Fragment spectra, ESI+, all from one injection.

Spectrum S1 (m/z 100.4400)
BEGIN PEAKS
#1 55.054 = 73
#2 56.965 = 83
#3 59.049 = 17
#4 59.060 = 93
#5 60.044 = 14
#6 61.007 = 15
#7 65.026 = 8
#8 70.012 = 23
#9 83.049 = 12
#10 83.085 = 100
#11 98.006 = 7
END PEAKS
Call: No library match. No confident formula. It comes off at 883 s.

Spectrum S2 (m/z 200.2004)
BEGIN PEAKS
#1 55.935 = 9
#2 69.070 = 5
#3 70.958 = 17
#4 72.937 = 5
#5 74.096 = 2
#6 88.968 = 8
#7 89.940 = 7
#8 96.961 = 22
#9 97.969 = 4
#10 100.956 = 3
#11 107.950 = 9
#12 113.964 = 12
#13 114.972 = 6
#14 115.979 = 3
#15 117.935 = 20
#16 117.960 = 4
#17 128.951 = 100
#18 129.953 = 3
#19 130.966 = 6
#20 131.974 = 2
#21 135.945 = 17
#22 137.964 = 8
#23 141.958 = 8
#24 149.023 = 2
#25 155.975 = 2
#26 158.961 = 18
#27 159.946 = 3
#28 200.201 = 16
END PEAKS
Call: Best ion formula, uncertain: C12H26NO+. This spectrum alone may not be enough to confirm it. Some main peaks are unassigned, so the spectrum may be mixed. It comes off at 881 s.

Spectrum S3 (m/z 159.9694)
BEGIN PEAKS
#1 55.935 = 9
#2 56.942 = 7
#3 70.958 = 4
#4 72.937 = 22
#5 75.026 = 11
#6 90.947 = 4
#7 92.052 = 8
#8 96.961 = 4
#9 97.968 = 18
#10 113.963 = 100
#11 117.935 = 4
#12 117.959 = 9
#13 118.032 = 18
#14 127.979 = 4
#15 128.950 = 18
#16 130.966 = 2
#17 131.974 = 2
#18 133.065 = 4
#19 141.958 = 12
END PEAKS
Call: Reads as inorganic or metal-containing ion. (p = 0.80). It comes off at 887 s.

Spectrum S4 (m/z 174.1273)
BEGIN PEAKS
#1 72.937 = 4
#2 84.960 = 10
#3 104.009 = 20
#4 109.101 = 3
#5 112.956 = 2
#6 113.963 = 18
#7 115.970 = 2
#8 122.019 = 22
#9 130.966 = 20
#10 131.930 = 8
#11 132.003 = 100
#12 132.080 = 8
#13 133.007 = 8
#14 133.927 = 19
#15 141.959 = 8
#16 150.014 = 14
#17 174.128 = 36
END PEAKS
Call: Best ion formula, uncertain: C12H16N+. This spectrum alone may not be enough to confirm it. Some main peaks are unassigned, so the spectrum may be mixed. It comes off at 885 s.

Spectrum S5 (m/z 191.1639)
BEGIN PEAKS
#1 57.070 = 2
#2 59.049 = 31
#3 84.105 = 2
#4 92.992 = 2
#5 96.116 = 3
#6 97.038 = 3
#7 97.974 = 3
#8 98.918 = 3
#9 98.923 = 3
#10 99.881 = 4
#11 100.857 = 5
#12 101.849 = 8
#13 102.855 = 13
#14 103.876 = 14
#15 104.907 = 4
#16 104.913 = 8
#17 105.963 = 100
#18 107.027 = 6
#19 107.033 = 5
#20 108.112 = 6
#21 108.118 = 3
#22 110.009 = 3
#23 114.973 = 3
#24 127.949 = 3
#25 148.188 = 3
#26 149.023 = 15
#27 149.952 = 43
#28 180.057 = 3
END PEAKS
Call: The ion is C10H23O3+. A better scan would help confirm this. Some main peaks are unassigned, so the spectrum may be mixed. It comes off at 882 s.

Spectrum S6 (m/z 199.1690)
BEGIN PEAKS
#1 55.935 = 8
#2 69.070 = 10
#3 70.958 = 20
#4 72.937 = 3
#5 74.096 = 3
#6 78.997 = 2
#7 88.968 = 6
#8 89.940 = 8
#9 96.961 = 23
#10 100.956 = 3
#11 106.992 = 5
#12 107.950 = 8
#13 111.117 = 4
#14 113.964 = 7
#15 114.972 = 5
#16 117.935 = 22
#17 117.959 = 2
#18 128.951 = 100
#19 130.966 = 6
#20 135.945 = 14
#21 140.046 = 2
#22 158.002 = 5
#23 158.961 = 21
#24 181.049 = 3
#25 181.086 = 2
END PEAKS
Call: Best ion formula, uncertain: C12H23O2+. Some main peaks are unassigned, so the spectrum may be mixed. It comes off at 887 s.

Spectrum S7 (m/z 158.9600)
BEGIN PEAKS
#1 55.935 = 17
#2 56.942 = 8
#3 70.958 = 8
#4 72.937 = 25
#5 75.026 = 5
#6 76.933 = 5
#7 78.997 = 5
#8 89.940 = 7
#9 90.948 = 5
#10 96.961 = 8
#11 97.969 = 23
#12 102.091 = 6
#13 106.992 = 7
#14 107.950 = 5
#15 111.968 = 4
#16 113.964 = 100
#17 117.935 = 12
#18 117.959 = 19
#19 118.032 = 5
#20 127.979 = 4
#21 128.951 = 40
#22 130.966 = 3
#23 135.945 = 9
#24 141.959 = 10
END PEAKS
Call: Reads as inorganic or metal-containing ion. (p = 0.80). It comes off at 887 s.

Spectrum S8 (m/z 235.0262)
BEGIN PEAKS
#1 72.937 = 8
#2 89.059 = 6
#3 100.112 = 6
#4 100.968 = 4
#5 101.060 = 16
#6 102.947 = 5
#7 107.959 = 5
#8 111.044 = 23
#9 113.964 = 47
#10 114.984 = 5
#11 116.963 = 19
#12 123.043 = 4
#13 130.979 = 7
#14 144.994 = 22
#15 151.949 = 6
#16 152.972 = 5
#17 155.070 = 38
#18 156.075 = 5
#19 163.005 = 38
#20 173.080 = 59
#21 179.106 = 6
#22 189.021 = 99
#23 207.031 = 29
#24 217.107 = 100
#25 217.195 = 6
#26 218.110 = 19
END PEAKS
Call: Reads as iron adduct ion (FeC7H15O5+). A better scan would help confirm this. (p = 0.88). It comes off at 889 s.

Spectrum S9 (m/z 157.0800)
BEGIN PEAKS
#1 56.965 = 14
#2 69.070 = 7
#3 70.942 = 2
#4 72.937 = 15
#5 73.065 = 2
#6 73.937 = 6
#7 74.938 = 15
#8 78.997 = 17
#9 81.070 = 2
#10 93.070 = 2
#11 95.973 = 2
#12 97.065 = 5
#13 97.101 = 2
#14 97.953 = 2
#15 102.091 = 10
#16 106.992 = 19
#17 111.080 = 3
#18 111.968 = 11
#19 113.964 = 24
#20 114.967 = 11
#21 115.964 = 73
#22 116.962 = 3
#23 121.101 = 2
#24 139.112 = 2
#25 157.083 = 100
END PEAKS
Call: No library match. No confident formula. By mass alone: 69.070 C5H9+. It comes off at 881 s.

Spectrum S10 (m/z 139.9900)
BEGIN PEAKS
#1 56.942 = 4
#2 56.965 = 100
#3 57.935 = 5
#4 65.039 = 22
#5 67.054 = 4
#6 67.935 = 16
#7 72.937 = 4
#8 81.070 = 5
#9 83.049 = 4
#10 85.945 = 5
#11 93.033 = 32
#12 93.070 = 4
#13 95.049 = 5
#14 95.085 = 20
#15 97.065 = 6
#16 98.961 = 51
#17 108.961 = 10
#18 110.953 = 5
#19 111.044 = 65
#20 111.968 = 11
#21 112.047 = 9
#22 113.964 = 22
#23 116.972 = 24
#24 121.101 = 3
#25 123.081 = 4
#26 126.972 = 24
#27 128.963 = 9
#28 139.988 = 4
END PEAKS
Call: Reads as inorganic or metal-containing ion. (p = 0.80). It comes off at 887 s.

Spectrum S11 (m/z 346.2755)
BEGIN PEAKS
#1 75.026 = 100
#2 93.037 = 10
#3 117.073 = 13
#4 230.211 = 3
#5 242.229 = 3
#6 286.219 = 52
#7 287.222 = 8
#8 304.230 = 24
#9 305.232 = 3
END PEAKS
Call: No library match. Tentative formulas, best first: C19H40NO2S+ 0.16. It comes off at 883 s.

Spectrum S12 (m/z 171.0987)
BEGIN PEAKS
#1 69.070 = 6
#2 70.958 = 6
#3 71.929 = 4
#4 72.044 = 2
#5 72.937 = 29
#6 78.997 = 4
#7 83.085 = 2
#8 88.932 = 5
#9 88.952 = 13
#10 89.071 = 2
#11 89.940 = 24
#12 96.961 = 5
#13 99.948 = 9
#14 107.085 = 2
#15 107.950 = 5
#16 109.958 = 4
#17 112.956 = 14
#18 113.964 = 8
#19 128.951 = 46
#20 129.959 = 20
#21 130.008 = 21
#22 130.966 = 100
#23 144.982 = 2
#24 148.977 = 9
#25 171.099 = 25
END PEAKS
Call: The ion is C7H16NaO3+. Another ion of the same compound would help confirm this. Some main peaks are unassigned, so the spectrum may be mixed. It comes off at 887 s.

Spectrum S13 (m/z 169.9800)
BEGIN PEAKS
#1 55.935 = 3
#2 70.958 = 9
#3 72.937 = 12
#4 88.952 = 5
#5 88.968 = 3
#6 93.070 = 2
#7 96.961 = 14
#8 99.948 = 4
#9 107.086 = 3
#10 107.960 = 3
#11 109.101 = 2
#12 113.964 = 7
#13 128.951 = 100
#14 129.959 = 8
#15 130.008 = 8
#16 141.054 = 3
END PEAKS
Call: Reads as inorganic or metal-containing ion. (p = 0.80). It comes off at 885 s.

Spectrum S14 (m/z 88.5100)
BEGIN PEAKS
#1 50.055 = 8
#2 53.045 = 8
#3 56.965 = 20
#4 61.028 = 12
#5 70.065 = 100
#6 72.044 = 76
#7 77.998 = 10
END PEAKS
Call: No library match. No confident formula. It comes off at 886 s.

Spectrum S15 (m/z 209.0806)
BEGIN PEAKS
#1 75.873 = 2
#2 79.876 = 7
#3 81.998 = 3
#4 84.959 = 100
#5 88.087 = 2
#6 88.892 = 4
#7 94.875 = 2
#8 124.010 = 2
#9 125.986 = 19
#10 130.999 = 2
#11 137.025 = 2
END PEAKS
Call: The ion is C11H13O4+. A better scan would help confirm this. Some main peaks are unassigned, so the spectrum may be mixed. It comes off at 891 s.

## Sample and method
Listed for the study as a whole: Bacteria, Fungi
MS platform: Q Exactive Plus
Material: wood shavings extract
Method: reverse phase LC-MS/MS, Q Exactive Plus
Extract: 50% methanol soak
Data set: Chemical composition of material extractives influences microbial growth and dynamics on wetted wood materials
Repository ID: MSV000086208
